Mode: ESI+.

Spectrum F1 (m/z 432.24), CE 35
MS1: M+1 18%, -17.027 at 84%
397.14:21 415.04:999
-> Best ion formula, uncertain: C24H34NO6+. This scan alone may not settle the call. Retention time: 2428 s.

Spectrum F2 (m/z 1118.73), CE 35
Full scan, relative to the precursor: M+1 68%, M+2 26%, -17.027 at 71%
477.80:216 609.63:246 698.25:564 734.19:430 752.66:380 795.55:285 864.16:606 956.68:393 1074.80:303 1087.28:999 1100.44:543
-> Best ion formula, uncertain: C60H96N9O11+. This ion alone may not settle the call. Retention time: 2239 s.

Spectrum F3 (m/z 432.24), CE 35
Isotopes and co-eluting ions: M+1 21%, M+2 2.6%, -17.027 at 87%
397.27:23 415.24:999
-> Best ion formula, uncertain: C24H34NO6+. This scan alone may not settle the call. Retention time: 2430 s.

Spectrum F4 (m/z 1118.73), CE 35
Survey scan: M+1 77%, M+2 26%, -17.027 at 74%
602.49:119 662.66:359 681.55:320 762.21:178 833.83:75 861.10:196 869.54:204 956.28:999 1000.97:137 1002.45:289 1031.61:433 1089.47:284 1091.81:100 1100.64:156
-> Best ion formula, uncertain: C60H96N9O11+. This ion alone may not settle the call. Retention time: 2219 s.

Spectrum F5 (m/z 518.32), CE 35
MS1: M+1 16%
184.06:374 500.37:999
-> Best ion formula, uncertain: C26H49NO7P+. This scan alone may not settle the call. Retention time: 2251 s.

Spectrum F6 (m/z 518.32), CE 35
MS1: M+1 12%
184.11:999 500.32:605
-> A weak lead: LPC 18:3, C26H48NO7P, [M+H]+. This scan alone may not settle the call. Retention time: 2218 s.

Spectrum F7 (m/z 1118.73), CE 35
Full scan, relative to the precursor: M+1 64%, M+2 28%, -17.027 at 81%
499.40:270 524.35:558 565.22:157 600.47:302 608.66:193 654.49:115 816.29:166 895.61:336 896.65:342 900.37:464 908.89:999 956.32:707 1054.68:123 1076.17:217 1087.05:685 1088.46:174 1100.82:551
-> Best ion formula, uncertain: C60H96N9O11+. This ion alone may not settle the call. Retention time: 2417 s.

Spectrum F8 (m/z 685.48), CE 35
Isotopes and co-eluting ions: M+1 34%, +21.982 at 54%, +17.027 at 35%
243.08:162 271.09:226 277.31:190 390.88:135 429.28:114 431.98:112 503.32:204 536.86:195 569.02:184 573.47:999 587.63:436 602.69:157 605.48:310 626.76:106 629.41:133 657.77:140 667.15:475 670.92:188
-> Best ion formula, uncertain: C38H70O8P+. This scan alone may not settle the call. Retention time: 2515 s.

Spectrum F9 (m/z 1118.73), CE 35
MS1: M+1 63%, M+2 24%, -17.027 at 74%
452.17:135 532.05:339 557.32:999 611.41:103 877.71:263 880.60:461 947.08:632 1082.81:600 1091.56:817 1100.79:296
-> Best ion formula, uncertain: C60H96N9O11+. This ion alone may not settle the call. Retention time: 2382 s.

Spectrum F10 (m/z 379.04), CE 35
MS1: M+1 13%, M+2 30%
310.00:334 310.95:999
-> Reads as inorganic or metal-containing ion. This scan alone may not settle the call. Retention time: 2181 s.

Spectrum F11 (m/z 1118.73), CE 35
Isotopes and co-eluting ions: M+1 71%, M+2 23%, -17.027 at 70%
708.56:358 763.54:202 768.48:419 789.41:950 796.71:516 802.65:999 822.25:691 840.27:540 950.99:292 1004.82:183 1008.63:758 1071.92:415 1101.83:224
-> Best ion formula, uncertain: C60H96N9O11+. This ion alone may not settle the call. Retention time: 2459 s.

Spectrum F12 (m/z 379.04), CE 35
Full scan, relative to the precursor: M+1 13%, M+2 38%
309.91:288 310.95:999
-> Reads as inorganic or metal-containing ion. This scan alone may not settle the call. Retention time: 2175 s.

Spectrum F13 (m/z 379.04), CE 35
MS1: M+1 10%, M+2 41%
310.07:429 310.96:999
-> Reads as inorganic or metal-containing ion. This scan alone may not settle the call. Retention time: 2173 s.

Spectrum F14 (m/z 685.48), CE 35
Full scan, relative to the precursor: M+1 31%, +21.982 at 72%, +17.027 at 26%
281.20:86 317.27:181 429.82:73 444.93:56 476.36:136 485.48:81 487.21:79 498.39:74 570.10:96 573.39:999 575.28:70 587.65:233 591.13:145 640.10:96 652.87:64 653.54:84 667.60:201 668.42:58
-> A weak lead: PA 35:3, C38H69O8P, [M+H]+. This scan alone may not settle the call. Retention time: 2259 s.

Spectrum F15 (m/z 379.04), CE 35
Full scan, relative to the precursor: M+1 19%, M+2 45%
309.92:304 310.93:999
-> Reads as inorganic or metal-containing ion. This scan alone may not settle the call. Retention time: 2177 s.

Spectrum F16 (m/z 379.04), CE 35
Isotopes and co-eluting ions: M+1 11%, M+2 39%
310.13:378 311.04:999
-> Reads as inorganic or metal-containing ion. This scan alone may not settle the call. Retention time: 2172 s.

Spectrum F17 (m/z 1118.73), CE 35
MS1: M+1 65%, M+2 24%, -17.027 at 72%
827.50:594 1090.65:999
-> Best ion formula, uncertain: C60H96N9O11+. This ion alone may not settle the call. Retention time: 2376 s.

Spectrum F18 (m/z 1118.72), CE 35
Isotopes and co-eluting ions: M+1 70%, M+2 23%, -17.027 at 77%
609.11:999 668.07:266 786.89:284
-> Best ion formula, uncertain: C60H96N9O11+. This ion alone may not settle the call. Retention time: 2345 s.

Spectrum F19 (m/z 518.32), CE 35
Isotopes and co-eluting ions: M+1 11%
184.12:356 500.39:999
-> Best ion formula, uncertain: C26H49NO7P+. This scan alone may not settle the call. Retention time: 2252 s.

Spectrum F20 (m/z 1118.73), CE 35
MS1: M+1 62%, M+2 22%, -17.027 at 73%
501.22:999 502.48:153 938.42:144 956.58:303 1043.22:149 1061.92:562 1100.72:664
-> Best ion formula, uncertain: C60H96N9O11+. This ion alone may not settle the call. Retention time: 2267 s.

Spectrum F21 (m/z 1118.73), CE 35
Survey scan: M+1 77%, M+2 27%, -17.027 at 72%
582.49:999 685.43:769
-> Best ion formula, uncertain: C60H96N9O11+. This ion alone may not settle the call. Retention time: 2380 s.

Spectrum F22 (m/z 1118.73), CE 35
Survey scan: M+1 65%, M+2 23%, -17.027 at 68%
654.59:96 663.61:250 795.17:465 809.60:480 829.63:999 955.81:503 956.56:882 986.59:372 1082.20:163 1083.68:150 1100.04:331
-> Best ion formula, uncertain: C60H96N9O11+. This ion alone may not settle the call. Retention time: 2176 s.

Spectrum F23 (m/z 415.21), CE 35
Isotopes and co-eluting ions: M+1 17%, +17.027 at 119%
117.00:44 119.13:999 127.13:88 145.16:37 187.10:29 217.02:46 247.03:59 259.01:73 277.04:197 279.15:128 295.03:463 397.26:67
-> Best ion formula, uncertain: C24H31O6+. This ion alone may not settle the call. Retention time: 2428 s.

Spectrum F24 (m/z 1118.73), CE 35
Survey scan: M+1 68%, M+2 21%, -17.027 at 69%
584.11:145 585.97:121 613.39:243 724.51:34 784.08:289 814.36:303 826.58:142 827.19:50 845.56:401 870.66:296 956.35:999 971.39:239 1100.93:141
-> Best ion formula, uncertain: C60H96N9O11+. This ion alone may not settle the call. Retention time: 2316 s.

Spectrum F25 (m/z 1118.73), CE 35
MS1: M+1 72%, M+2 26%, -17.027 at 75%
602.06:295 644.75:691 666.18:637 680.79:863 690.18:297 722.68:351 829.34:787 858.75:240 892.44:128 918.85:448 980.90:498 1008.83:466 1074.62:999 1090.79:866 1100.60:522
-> Best ion formula, uncertain: C60H96N9O11+. This ion alone may not settle the call. Retention time: 2498 s.

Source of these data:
Species named by the depositors: Brassica oleracea var. capitata
Mass spectrometer: LTQ-FT (Thermo Fisher Scientific)
Sample metadata: organism: Brassica oleracea var. capitata; tissue: leaf; cultivar: Satsukiou
Project: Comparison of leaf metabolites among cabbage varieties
